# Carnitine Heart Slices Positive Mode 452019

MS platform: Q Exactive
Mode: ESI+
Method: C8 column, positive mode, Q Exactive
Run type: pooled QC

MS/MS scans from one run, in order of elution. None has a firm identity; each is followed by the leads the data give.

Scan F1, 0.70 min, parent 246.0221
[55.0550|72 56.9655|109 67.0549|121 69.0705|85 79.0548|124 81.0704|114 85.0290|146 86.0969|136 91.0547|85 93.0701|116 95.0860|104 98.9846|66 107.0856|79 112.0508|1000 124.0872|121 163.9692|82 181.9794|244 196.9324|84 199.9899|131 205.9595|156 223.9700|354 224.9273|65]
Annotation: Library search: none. No confident formula.

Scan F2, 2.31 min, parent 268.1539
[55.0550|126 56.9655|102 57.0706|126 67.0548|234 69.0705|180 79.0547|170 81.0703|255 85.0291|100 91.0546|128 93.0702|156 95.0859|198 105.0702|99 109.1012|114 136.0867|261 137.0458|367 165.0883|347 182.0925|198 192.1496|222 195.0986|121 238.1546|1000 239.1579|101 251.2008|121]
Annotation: Best ion formula, uncertain: C14H22NO4+.

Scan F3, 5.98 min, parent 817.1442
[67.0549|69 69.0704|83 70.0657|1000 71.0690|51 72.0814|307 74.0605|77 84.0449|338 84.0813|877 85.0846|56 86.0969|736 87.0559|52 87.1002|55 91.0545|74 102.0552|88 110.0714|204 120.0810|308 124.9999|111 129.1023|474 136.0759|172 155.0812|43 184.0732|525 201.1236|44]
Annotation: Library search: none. No confident formula. By mass alone: 120.0810 C8H10N+, 110.0714 C5H8N3+, 102.0552 C4H8NO2+, 91.0545 C7H7+, 87.0559 C3H7N2O+, 86.0969 C5H12N+, 84.0813 C5H10N+, 84.0449 C4H6NO+, 74.0605 C3H8NO+, 72.0814 C4H10N+, 70.0657 C4H8N+, 69.0704 C5H9+, 67.0549 C5H7+. Possible markers: 120.0810 (phenylalanine immonium), 110.0714 (histidine immonium), 84.0813 (lysine or pipecolate immonium).

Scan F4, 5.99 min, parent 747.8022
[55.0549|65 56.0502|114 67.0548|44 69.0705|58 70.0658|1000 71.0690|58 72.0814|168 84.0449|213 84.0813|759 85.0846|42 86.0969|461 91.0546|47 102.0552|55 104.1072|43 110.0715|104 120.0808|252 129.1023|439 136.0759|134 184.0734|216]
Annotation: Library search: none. No confident formula. By mass alone: 120.0808 C8H10N+, 110.0715 C5H8N3+, 102.0552 C4H8NO2+, 86.0969 C5H12N+, 84.0813 C5H10N+, 84.0449 C4H6NO+, 72.0814 C4H10N+, 70.0658 C4H8N+, 69.0705 C5H9+, 56.0502 C3H6N+, 55.0549 C4H7+. Possible markers: 120.0808 (phenylalanine immonium), 84.0813 (lysine or pipecolate immonium), 84.0449 (glutamate or glutamine fragment).

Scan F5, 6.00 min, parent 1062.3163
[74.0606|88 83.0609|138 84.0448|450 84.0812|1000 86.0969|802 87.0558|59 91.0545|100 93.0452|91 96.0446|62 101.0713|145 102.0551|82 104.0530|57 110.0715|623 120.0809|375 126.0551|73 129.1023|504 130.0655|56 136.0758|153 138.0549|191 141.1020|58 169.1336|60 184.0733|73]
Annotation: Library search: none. No confident formula. By mass alone: 130.0655 C9H8N+, 120.0809 C8H10N+, 110.0715 C5H8N3+, 102.0551 C4H8NO2+, 101.0713 C4H9N2O+, 96.0446 C5H6NO+, 93.0452 C5H5N2+, 91.0545 C7H7+, 87.0558 C3H7N2O+, 86.0969 C5H12N+, 84.0812 C5H10N+, 84.0448 C4H6NO+, 83.0609 C4H7N2+, 74.0606 C3H8NO+. Possible markers: 120.0809 (phenylalanine immonium), 110.0715 (histidine immonium), 84.0812 (lysine or pipecolate immonium).

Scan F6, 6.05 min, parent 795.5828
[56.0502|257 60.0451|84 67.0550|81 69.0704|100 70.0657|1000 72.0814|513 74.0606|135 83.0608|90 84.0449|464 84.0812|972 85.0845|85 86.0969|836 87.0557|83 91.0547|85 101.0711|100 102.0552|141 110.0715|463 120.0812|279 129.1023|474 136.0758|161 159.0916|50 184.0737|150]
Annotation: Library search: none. No confident formula. By mass alone: 120.0812 C8H10N+, 110.0715 C5H8N3+, 102.0552 C4H8NO2+, 101.0711 C4H9N2O+, 91.0547 C7H7+, 87.0557 C3H7N2O+, 86.0969 C5H12N+, 84.0812 C5H10N+, 84.0449 C4H6NO+, 83.0608 C4H7N2+, 74.0606 C3H8NO+, 72.0814 C4H10N+, 70.0657 C4H8N+, 69.0704 C5H9+, 67.0550 C5H7+, 60.0451 C2H6NO+, 56.0502 C3H6N+. Possible markers: 120.0812 (phenylalanine immonium), 110.0715 (histidine immonium), 84.0812 (lysine or pipecolate immonium).

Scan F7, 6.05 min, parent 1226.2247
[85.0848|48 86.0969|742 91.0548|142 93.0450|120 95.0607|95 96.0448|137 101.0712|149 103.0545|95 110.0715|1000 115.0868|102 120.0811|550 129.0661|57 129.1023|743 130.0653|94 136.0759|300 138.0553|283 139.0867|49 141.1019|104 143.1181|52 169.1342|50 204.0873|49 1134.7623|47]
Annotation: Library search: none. No confident formula. By mass alone: 138.0553 C7H8NO2+, 130.0653 C9H8N+, 129.0661 C5H9N2O2+, 120.0811 C8H10N+, 115.0868 C5H11N2O+, 110.0715 C5H8N3+, 103.0545 C8H7+, 101.0712 C4H9N2O+, 96.0448 C5H6NO+, 95.0607 C5H7N2+, 93.0450 C5H5N2+, 91.0548 C7H7+, 86.0969 C5H12N+. Possible markers: 120.0811 (phenylalanine immonium), 110.0715 (histidine immonium), 86.0969 (leucine or isoleucine immonium).

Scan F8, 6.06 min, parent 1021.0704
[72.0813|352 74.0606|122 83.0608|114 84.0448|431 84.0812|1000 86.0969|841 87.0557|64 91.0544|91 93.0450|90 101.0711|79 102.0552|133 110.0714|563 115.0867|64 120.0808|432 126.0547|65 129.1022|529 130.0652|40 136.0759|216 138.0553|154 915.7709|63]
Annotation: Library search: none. No confident formula. By mass alone: 138.0553 C7H8NO2+, 120.0808 C8H10N+, 115.0867 C5H11N2O+, 110.0714 C5H8N3+, 102.0552 C4H8NO2+, 101.0711 C4H9N2O+, 93.0450 C5H5N2+, 91.0544 C7H7+, 87.0557 C3H7N2O+, 86.0969 C5H12N+, 84.0812 C5H10N+, 84.0448 C4H6NO+, 83.0608 C4H7N2+, 74.0606 C3H8NO+, 72.0813 C4H10N+. Possible markers: 120.0808 (phenylalanine immonium), 110.0714 (histidine immonium), 84.0812 (lysine or pipecolate immonium).

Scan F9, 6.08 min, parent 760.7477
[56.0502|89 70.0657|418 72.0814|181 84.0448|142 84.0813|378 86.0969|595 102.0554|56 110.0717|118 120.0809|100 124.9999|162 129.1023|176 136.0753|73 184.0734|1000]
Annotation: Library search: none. No confident formula. By mass alone: 120.0809 C8H10N+, 110.0717 C5H8N3+, 102.0554 C4H8NO2+, 86.0969 C5H12N+, 84.0813 C5H10N+, 84.0448 C4H6NO+, 72.0814 C4H10N+, 70.0657 C4H8N+, 56.0502 C3H6N+. Possible markers: 84.0813 (lysine or pipecolate immonium), 70.0657 (proline immonium).

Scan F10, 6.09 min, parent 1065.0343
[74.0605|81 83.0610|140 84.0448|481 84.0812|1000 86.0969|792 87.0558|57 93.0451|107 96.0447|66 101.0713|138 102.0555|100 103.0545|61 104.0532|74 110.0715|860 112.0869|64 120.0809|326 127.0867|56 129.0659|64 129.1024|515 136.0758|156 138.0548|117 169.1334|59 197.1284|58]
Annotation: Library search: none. No confident formula. By mass alone: 129.0659 C5H9N2O2+, 120.0809 C8H10N+, 112.0869 C5H10N3+, 110.0715 C5H8N3+, 103.0545 C8H7+, 102.0555 C4H8NO2+, 101.0713 C4H9N2O+, 96.0447 C5H6NO+, 93.0451 C5H5N2+, 87.0558 C3H7N2O+, 86.0969 C5H12N+, 84.0812 C5H10N+, 84.0448 C4H6NO+, 83.0610 C4H7N2+, 74.0605 C3H8NO+. Possible markers: 120.0809 (phenylalanine immonium), 110.0715 (histidine immonium), 86.0969 (leucine or isoleucine immonium).

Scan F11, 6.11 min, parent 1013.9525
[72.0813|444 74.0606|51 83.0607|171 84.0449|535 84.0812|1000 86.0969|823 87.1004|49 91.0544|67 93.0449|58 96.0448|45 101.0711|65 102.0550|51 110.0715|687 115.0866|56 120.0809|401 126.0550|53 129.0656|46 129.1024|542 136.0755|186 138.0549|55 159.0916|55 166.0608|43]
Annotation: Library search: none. No confident formula. By mass alone: 159.0916 C10H11N2+, 120.0809 C8H10N+, 115.0866 C5H11N2O+, 110.0715 C5H8N3+, 102.0550 C4H8NO2+, 101.0711 C4H9N2O+, 93.0449 C5H5N2+, 91.0544 C7H7+, 86.0969 C5H12N+, 84.0812 C5H10N+, 84.0449 C4H6NO+, 83.0607 C4H7N2+, 74.0606 C3H8NO+, 72.0813 C4H10N+. Possible markers: 120.0809 (phenylalanine immonium), 110.0715 (histidine immonium), 86.0969 (leucine or isoleucine immonium).
